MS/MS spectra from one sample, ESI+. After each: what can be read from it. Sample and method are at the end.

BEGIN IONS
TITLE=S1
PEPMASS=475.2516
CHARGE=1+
79.0549 10
81.0707 11
84.0813 10
91.0547 12
93.0706 18
95.0499 10
95.0861 22
99.0810 10
105.0705 14
107.0862 17
109.0654 15
109.1018 20
111.0808 8
119.0858 18
121.1017 16
123.0810 10
124.1123 58
125.1159 24
133.1018 14
137.0964 10
143.0856 10
145.1014 11
147.0805 9
149.0963 9
151.0752 9
159.1172 16
161.0962 16
163.1121 8
169.1013 8
173.0961 11
183.1169 9
185.0966 8
331.2091 609 C15H32NaO6+
403.2305 758 C18H36NaO8+ loss of C3H4O2
457.2145 8
475.2516 999 C21H40NaO10+ (precursor)
END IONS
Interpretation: C21H40NaO10+; most likely C21H40O10 as [M+Na]+. No structure assigned. RT = 7.5 min

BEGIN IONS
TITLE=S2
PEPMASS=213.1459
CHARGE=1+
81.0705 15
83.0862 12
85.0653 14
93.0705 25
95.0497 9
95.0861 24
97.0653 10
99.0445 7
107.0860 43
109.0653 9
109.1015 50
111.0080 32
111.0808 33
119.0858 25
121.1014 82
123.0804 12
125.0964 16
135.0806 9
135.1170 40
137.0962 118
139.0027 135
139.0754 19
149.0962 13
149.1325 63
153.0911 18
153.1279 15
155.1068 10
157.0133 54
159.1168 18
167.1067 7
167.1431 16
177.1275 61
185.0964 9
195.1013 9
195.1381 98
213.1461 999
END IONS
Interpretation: By mass alone: 155.1068 C9H15O2+, 137.0962 C9H13O+. RT = 6.8 min

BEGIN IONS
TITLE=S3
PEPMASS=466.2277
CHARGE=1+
81.0706 59 C6H9+
87.0447 736 C4H7O2+
93.0704 49 C7H9+
95.0860 61 C7H11+
98.0970 203
99.0444 40
101.0603 43 C5H9O2+
103.0760 98 C5H11O2+
105.0550 160 C4H9O3+
107.0860 43 C8H11+
109.1016 45 C8H13+
111.0447 102 C6H7O2+
112.1125 453
113.1159 234
121.1016 49 C9H13+
123.0809 39
129.0547 39
155.0704 999 C8H11O3+
157.1013 41 C12H13+
159.1168 43 C12H15+
163.0754 43 C10H11O2+
164.1440 45 C11H18N+
169.0862 44 C9H13O3+
173.0811 279 C8H13O4+
187.0966 56 C9H15O4+
191.0916 184 C8H15O5+
241.1056 104
245.1380 150 C12H21O5+
259.1176 356 C12H19O6+
277.1283 163 C12H21O7+
345.1550 72 C16H25O8+
395.1842 48
413.1962 40
430.2705 119
431.2215 69
448.3331 59
END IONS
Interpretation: Tentative composition C20H36NO11+. This scan alone may not settle the call. RT = 7.1 min

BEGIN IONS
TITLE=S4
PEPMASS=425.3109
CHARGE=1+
79.0548 52 C6H7+
81.0704 96 C6H9+
91.0547 61 C7H7+
93.0703 114 C7H9+
95.0495 64 C6H7O+
95.0860 90 C7H11+
97.0652 63 C6H9O+
99.0446 54 C5H7O2+
99.0808 75 C6H11O+
105.0703 75 C8H9+
107.0859 67 C8H11+
109.0651 73 C7H9O+
109.1016 69 C8H13+
115.0756 167 C6H11O2+
117.0913 999 C6H13O2+
119.0859 103 C9H11+
121.1015 79 C9H13+
123.0808 51 C8H11O+
131.0857 68 C10H11+
133.1012 92 C10H13+
135.1172 52 C10H15+
145.1010 117 C11H13+
147.1168 62 C11H15+
157.1012 54 C12H13+
159.1169 77 C12H15+
161.0963 52 C11H13O+
175.1330 255 C9H19O3+
183.1173 52 C14H15+
185.1327 63 C14H17+
227.1795 208 C17H23+
233.1752 70 C12H25O4+
343.2466 266
353.2475 183
371.2590 253
379.8111 81
389.2747 58
END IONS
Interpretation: [M+H]+ of C21H44O8; probably PPG (7), CC(O)COC(C)COC(C)COC(C)COC(C)COC(C)COC(C)CO or a near isomer. RT = 7.0 min.
Chance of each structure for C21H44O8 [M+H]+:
  PPG (7), CC(O)COC(C)COC(C)COC(C)COC(C)COC(C)COC(C)CO 0.28
  CC(O)COCC(C)OCC(C)OCC(C)OCC(C)OCC(C)OCC(C)O 0.05
  OCCCOCCCOCCCOCCCOCCCOCCCOCCCO 0.04
  not listed 0.63

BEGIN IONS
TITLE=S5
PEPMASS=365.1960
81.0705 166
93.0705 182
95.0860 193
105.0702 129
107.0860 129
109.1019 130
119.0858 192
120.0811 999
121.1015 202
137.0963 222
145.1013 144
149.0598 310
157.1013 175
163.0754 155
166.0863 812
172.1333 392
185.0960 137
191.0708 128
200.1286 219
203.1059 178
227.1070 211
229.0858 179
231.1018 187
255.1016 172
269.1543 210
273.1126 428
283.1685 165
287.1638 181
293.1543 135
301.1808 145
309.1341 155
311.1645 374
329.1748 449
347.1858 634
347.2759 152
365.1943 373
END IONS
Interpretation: Neutral losses: H2O to 347.1858, 2 H2O to 329.1748, 3 H2O to 311.1645, C4H8 to 309.1341. By mass alone: 172.1333 C9H18NO2+, 157.1013 C12H13+, 145.1013 C11H13+, 137.0963 C9H13O+, 121.1015 C9H13+, 120.0811 C8H10N+, 119.0858 C9H11+, 109.1019 C8H13+, 107.0860 C8H11+, 105.0702 C8H9+, 95.0860 C7H11+, 93.0705 C7H9+, 81.0705 C6H9+. RT = 6.9 min

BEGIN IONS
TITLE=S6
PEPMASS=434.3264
98.0969 999 C6H12N+
107.0495 29
148.1121 12
193.0859 48 C11H13O3+
287.1277 35
398.2325 23
416.2431 108
434.3213 17
END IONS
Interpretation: Tentative composition C26H44NO4+. RT = 6.9 min

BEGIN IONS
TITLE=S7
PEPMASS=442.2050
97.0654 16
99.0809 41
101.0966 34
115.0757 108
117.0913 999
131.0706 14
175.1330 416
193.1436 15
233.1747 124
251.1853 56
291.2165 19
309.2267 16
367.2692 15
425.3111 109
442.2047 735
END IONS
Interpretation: By mass alone: 117.0913 C6H13O2+, 115.0757 C6H11O2+. Tentative formulas, best first: C19H33NNaO9+ (score 0.47, explains 86%). RT = 6.9 min

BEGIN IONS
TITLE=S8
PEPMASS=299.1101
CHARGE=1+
79.0548 54 C6H7+
81.0706 91 C6H9+
93.0706 87 C7H9+
95.0862 105 C7H11+
97.0650 46 C6H9O+
105.0704 76 C8H9+
107.0859 99 C8H11+
109.0649 47 C7H9O+
109.1017 89 C8H13+
119.0860 62 C9H11+
121.0653 51 C8H9O+
121.1013 80 C9H13+
123.0806 102 C8H11O+
129.0700 58 C10H9+
131.0860 51 C10H11+
133.1013 67 C10H13+
135.0800 48 C9H11O+
143.0857 57 C11H11+
145.1010 65 C11H13+
147.1166 47 C11H15+
157.1017 68 C12H13+
159.1167 65
161.0963 51 C11H13O+
161.1322 46
165.0907 45 C10H13O2+
169.1006 53
171.1168 78
183.1163 46
185.1319 48
187.1111 49
211.0576 51 C8H12NaO5+ loss of C4H8O2
235.1688 45
245.1534 54
263.1636 49
281.1530 47
299.1092 999 C12H20NaO7+ (precursor)
END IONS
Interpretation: Tentatively Triethyl citrate, CCOC(=O)CC(O)(CC(=O)OCC)C(=O)OCC or a related isomer (C12H20O7, [M+Na]+). This scan alone may not settle the call. RT = 6.9 min.
Chance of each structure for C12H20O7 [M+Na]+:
  Triethyl citrate, CCOC(=O)CC(O)(CC(=O)OCC)C(=O)OCC 0.30
  not listed 0.70

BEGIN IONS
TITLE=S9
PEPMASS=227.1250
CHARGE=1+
81.0707 38 C6H9+
85.0654 25 C5H9O+
93.0705 53 C7H9+
95.0496 29 C6H7O+
95.0861 55 C7H11+
105.0702 25 C8H9+
107.0859 102 C8H11+
109.0652 66 C7H9O+
109.1015 48 C8H13+
111.0447 26 C6H7O2+
111.0809 28 C7H11O+
113.0602 26 C6H9O2+
119.0856 24 C9H11+
121.1015 136 C9H13+
123.0807 191 C8H11O+
123.1172 30 C9H15+
125.0962 29 C8H13O+
131.0858 29 C10H11+ loss of H9NaO4
133.1014 41 C10H13+ loss of H7NaO4
135.0807 57 C9H11O+ loss of CH9NaO3
135.1169 35 C10H15+ loss of H5NaO4
145.1012 30
149.0963 87 C10H13O+ loss of H7NaO3
149.1327 35
151.1120 31 C10H15O+ loss of H5NaO3
153.0912 66 C9H13O2+ loss of CH7NaO2
163.1121 53
167.1074 47 C10H15O2+ loss of H5NaO2
169.0861 70
173.1331 27
181.1225 41
191.1068 39
191.1433 41
209.1176 34
209.1536 506
227.1256 999 C10H20NaO4+ (precursor)
END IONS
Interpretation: C10H20NaO4+; most likely C10H20O4 as [M+Na]+. No structure assigned. This scan alone may not settle the call. RT = 7.1 min

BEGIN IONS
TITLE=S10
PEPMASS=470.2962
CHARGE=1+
85.0653 17
93.0703 11
95.0497 10
95.0861 13
98.0970 67
103.0758 142 C5H11O2+
115.0756 20
117.0913 65 C6H13O2+
131.0704 999 C6H11O3+
175.1331 30
189.1124 33
247.1543 13
265.1644 13
END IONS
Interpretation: C21H44NO10+; most likely C21H40O10 as [M+NH4]+. No structure assigned. RT = 7.1 min

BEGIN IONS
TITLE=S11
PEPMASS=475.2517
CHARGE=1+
81.0702 17
84.0809 12
91.0544 10
93.0702 9
95.0858 15
105.0701 9
107.0854 11
109.0647 12
109.1011 12
119.0856 15
121.1012 11
123.0803 10
133.1010 12
143.0852 8
145.1000 10
147.0804 8
149.0958 9
151.1114 10
157.1011 9
159.1172 9
161.0952 9
163.0751 8
183.1164 9
215.1437 8
273.1666 14
287.1456 10
331.2091 605 C15H32NaO6+
345.1875 13
403.2304 805 C18H36NaO8+ loss of C3H4O2
475.2515 999 C21H40NaO10+ (precursor)
END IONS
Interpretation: C21H40NaO10+; most likely C21H40O10 as [M+Na]+. No structure assigned. RT = 7.1 min

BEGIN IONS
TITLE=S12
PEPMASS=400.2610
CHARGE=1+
81.0707 12 C6H9+
93.0703 10 C7H9+
95.0860 20 C7H11+
98.0970 6
107.0858 11 C8H11+
109.0652 5
109.1016 11 C8H13+
119.0857 8
121.0651 6
121.1011 11 C9H13+
123.0806 8
125.0597 5
133.1014 8
135.1170 9
137.0965 7
149.0962 7
149.1329 9
163.1116 6
167.0700 6
173.1329 5
178.1592 25 C12H20N+
181.1218 5
214.1359 20 C12H21ClN+
282.2083 14
301.1816 6
304.2263 6
319.1909 7
329.1747 9
346.2743 132 C22H36NO2+ loss of H3ClO
347.1857 20
364.2849 254 C22H38NO3+ loss of HCl
365.1971 13
382.2487 19
400.2615 999 C22H39ClNO3+ (precursor)
END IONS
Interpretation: Tentatively CCCC1(C(O)C(Cl)CCN2CCCC2CC=CCCCC(=O)O)CCC1 or a related isomer (C22H38ClNO3, [M+H]+). RT = 7.2 min

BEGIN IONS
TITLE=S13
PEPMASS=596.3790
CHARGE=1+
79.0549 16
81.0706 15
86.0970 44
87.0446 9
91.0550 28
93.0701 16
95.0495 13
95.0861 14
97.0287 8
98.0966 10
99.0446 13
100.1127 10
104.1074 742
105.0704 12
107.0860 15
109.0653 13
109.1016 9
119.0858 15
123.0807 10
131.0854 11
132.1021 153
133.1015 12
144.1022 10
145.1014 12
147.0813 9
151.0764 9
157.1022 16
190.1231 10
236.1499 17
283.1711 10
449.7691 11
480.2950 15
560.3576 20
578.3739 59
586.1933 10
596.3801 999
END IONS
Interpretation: By mass alone: 132.1021 C6H14NO2+, 104.1074 C5H14NO+, 86.0970 C5H12N+. Tentative formulas, best first: C32H54NO9+ (score 0.67, explains 79%). RT = 6.9 min

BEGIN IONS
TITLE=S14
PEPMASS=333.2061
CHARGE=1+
81.0705 132 C6H9+
91.0548 106 C7H7+
93.0704 161 C7H9+
95.0861 201 C7H11+
105.0703 139 C8H9+
107.0860 130 C8H11+
109.1015 86 C8H13+
111.0808 81 C7H11O+
117.0703 79 C9H9+
119.0859 176 C9H11+
121.1015 99 C9H13+
131.0857 143 C10H11+
133.1012 131 C10H13+
143.0856 75 C11H11+
145.1014 156 C11H13+
147.1170 85 C11H15+
157.1014 131 C12H13+
159.1169 131 C12H15+
169.1013 95 C13H13+
171.1170 132 C13H15+
183.1168 93 C14H15+
185.1327 87 C14H17+
189.0910 76 C12H13O2+
195.1171 79
197.1328 75 C15H17+
203.1066 91 C13H15O2+
209.1330 97
211.1483 131 C16H19+
251.1795 182 C19H23+ loss of CH6O4
257.1534 233 C17H21O2+ loss of C3H8O2
269.1903 125 C19H25O+ loss of CH2O2 + H2O
285.1844 92
297.1846 313
315.1593 87
315.1958 427 C20H27O3+ loss of H2O
333.2060 999 C20H29O4+ (precursor)
END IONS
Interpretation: C20H29O4+; most likely C20H28O4 as [M+H]+. No structure assigned. RT = 7.4 min.
Chance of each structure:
  Andrographolide, C=C1CCC2C(C)(CO)C(O)CCC2(C)C1CC=C1C(=O)OCC1O as [M+H-H2O]+ 0.16
  C=C1CCC2C(C)(CO)C(O)CCC2(C)C1C=CC1=CCOC1=O as [M+H]+ 0.05
  CC1(CO)C(O)CCC2(C)C(CCC3=CCOC3=O)C(CO)=CCC12 as [M+H-H2O]+ 0.04
  not listed 0.75

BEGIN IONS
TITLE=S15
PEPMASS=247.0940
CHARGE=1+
81.0342 30 C5H5O+
81.0705 40 C6H9+
91.0546 29 C7H7+
93.0705 42 C7H9+
105.0702 41 C8H9+
107.0861 58 C8H11+
113.0601 32 C6H9O2+
119.0857 40 C9H11+
121.0651 32 C8H9O+
121.1015 34 C9H13+
124.0873 89
131.0855 43 C10H11+
133.1015 41 C10H13+
135.0804 37 C9H11O+
145.0647 34 C10H9O+
145.1012 56 C11H13+
149.0601 45 C9H9O2+ loss of C3H7NaO2
153.0911 42 C9H13O2+ loss of C3H3NaO2
159.0805 40 C11H11O+ loss of CH5NaO3
159.1171 57
161.0961 33 C11H13O+ loss of CH3NaO3
173.0962 43 C12H13O+ loss of H3NaO3
173.1328 39
183.1170 33
187.0757 39 C12H11O2+ loss of H5NaO2
187.1117 80
187.1477 37
189.0909 30 C12H13O2+ loss of H3NaO2
201.0915 33
201.1276 109
205.1226 41
219.1388 33
229.0859 42
229.1225 121
229.1580 39
247.0947 999 C12H16NaO4+ (precursor)
END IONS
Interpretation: C12H16NaO4+; most likely C12H16O4 as [M+Na]+. No structure assigned. RT = 7.4 min

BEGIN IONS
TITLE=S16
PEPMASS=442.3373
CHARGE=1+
97.0652 20
99.0809 39
101.0965 36
115.0757 109 C6H11O2+
117.0913 999 C6H13O2+
131.0703 11
135.1018 12
157.1222 10
175.1330 396 C9H19O3+
193.1435 14
233.1747 131 C12H25O4+
251.1853 54 C12H27O5+
291.2169 21
309.2272 17
367.2695 12
425.3111 109 C21H45O8+ loss of NH3
END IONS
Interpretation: [M+NH4]+ of C21H44O8, probably PPG (7), CC(O)COC(C)COC(C)COC(C)COC(C)COC(C)COC(C)CO. RT = 6.9 min.
Chance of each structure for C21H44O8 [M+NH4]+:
  PPG (7), CC(O)COC(C)COC(C)COC(C)COC(C)COC(C)COC(C)CO 0.76
  CC(O)COCC(C)OCC(C)OCC(C)OCC(C)OCC(C)OCC(C)O 0.04
  not listed 0.20

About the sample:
Source given for the study: environmental samples
Mass spectrometer: Q Exactive
Preparation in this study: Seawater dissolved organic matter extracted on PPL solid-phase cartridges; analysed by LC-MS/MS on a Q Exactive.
Sample: material: seawater dissolved organic matter (PPL extract); setting: coastal survey (SMART); extract: PPL solid phase extraction
Title: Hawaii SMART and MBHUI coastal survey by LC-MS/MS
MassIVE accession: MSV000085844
